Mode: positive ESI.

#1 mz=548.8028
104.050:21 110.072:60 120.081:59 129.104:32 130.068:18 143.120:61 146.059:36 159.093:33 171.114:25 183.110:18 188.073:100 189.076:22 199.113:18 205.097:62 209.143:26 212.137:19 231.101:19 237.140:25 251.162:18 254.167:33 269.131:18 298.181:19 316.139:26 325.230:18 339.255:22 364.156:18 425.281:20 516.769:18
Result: Fragments with one fitting formula: 120.081 C8H10N+, 104.050 C7H6N+. Possible markers: 120.081 (phenylalanine immonium). No confident formula. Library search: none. RT = 4.7 min

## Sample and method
Organism: Homo sapiens
Instrument: maXis
Sample: method: aqueous extract, maXis; material: gastrointestinal mucosal biopsy or stool
Data set: Human dataset
MassIVE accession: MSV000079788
